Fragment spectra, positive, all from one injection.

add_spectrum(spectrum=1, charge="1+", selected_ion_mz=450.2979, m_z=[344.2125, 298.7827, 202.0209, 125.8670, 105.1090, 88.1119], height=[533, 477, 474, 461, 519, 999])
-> Ion formula probably C22H45NO6P+. Another ion of the same compound would help confirm this. Some main peaks are unassigned, so the spectrum may be mixed. RT 3.7 min. Collision energy 30.

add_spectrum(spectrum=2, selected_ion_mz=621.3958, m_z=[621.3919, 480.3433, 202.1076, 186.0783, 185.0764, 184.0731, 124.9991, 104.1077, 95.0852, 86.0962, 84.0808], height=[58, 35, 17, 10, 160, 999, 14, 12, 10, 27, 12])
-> The ion is C31H59NO9P+. Class: Glycerophospholipids. The selected precursor is its M+1 isotope peak. (p = 0.96). RT 3.7 min. Collision energy 30.

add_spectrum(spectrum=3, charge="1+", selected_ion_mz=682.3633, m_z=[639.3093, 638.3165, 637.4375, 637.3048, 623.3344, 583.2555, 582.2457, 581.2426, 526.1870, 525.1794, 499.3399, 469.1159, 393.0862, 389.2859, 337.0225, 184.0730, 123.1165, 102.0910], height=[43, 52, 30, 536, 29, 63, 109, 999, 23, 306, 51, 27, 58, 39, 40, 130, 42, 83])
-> Tentative formulas, best first: C44H48N3O4+ 0.28. Neutral losses: C2H7N to 637.3048. Fragments with one fitting formula: 102.0910 C5H12NO+. RT 3.7 min. Collision energy 30.

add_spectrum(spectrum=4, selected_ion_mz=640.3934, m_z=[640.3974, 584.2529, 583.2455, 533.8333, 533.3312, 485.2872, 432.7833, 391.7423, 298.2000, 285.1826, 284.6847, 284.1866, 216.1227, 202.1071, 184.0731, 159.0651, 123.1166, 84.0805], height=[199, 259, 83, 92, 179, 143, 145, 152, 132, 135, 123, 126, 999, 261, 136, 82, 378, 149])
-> Fragments with one fitting formula: 159.0651 C7H11O4+, 123.1166 C9H15+, 84.0805 C5H10N+. The spectrum may be mixed. RT 3.7 min. Collision energy 30.

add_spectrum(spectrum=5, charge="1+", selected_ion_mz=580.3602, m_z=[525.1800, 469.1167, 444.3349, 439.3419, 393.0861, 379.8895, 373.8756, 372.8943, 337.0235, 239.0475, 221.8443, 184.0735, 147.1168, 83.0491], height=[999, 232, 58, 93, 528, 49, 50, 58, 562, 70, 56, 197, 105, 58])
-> Fragments with one fitting formula: 147.1168 C11H15+, 83.0491 C5H7O+. The spectrum may be mixed. RT 3.7 min. Collision energy 30.

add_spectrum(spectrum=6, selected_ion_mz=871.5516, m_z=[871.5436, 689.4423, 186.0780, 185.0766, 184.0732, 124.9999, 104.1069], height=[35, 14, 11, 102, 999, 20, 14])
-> Ion formula probably C46H81NO12P+. The selected precursor is its M+1 isotope peak. (p = 0.81). RT 3.7 min. Collision energy 30.

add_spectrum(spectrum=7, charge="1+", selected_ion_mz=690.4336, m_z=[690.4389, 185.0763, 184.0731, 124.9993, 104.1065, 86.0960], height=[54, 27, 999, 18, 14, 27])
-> A weak lead: PS 29:2, C35H64NO10P, [M+H]+. (p = 0.56). RT 3.7 min. Collision energy 30.
Peak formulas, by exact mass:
  184.0731 C5H15NO4P+
  690.4389 precursor

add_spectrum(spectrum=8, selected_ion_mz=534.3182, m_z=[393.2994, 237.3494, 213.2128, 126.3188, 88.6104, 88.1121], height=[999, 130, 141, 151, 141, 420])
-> Ion formula probably C26H49NO8P+. RT 3.7 min. Collision energy 30.
Peak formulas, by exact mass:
  88.1121 C5H14N+
  393.2994 C24H41O4+

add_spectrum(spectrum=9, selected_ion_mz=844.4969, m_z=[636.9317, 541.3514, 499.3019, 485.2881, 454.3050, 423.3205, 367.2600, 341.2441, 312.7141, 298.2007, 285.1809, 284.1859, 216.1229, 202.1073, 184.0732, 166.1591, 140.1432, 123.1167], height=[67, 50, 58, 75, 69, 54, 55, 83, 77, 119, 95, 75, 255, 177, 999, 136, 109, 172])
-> Fragments with one fitting formula: 166.1591 C11H20N+, 140.1432 C9H18N+, 123.1167 C9H15+. The spectrum may be mixed. RT 3.7 min. Collision energy 30.

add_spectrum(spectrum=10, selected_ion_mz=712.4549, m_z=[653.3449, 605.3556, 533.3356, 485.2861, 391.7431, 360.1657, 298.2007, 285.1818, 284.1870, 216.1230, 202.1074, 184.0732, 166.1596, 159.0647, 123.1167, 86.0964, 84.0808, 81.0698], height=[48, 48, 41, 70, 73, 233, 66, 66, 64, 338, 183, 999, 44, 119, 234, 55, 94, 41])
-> A weak lead: PS O-32:5, C38H66NO9P, [M+H]+. (p = 0.54) The spectrum may be mixed. RT 3.7 min. Collision energy 30.
Peak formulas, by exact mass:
  81.0698 C6H9+
  84.0808 C5H10N+
  86.0964 C5H12N+
  123.1167 C9H15+
  159.0647 C7H11O4+
  166.1596 C11H20N+
  184.0732 C5H15NO4P+
  202.1074 C9H16NO4+
  216.1230 C10H18NO4+
  285.1818 C12H30O5P+
  298.2007 C16H28NO4+
  485.2861 C22H46O9P+

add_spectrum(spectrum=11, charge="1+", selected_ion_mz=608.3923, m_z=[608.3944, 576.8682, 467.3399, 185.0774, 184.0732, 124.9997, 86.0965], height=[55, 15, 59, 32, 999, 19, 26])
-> A weak lead: PC 22:1;O, C30H58NO9P, [M+H]+. (p = 0.77). RT 3.7 min. Collision energy 30.
Peak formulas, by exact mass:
  184.0732 C5H15NO4P+
  608.3944 precursor

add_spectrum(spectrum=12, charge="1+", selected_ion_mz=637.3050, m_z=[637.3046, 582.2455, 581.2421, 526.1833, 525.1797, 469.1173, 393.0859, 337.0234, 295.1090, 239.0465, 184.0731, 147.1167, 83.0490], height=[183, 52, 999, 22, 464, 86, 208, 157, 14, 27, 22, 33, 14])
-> Ion formula probably C33H51O8P2+. (p = 0.58). RT 3.7 min. Collision energy 30.
Peak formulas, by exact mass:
  337.0234 C11H15O8P2+
  393.0859 C15H23O8P2+
  469.1173 C21H27O8P2+
  525.1797 C25H35O8P2+
  581.2421 C29H43O8P2+
  637.3046 precursor
Candidates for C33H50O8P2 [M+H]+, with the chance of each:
  CC(C)(C)c1ccc(OP2(=O)OCC3(CO2)COP(=O)(Oc2ccc(C(C)(C)C)cc2C(C)(C)C)OC3)c(C(C)(C)C)c1, p=0.47
  other, p=0.53

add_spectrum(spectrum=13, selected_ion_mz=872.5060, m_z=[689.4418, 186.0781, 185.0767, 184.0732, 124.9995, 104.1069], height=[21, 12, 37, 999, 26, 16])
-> Ion formula probably C46H76NNaO11P+. Another ion of the same compound would help confirm this. (p = 0.80) The spectrum may be mixed. RT 3.7 min. Collision energy 30.

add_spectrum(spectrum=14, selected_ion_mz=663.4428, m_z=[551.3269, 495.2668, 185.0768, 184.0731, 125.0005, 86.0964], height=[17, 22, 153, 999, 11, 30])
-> A weak lead: PS O-28:2, C34H64NO9P, [M+H]+. The selected precursor is its M+1 isotope peak. (p = 0.69). RT 3.7 min. Collision energy 30.

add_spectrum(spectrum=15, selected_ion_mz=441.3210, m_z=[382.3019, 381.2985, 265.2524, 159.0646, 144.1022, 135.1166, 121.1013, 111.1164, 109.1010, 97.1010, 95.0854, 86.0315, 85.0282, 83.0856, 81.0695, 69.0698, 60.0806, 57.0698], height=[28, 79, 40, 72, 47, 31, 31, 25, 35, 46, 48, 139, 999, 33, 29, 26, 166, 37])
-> Ion formula probably C25H45O6+. The spectrum may be mixed. RT 3.7 min. Collision energy 30.
Peak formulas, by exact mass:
  85.0282 C4H5O2+
  95.0854 C7H11+
  97.1010 C7H13+
  159.0646 C7H11O4+
  381.2985 C23H41O4+

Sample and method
Sample origin: Caenorhabditis elegans
Instrument: Thermo Orbitrap ID-X Tribrid
Time: day 1 adult
Medium: NGM plates with OP50, 51 mM NaCl
Material: whole worms (day 1 adults)
Method: positive mode lipidomics, C18
Genotype: wild type
Sample metadata: sample source: C.Elegans tissue
Project: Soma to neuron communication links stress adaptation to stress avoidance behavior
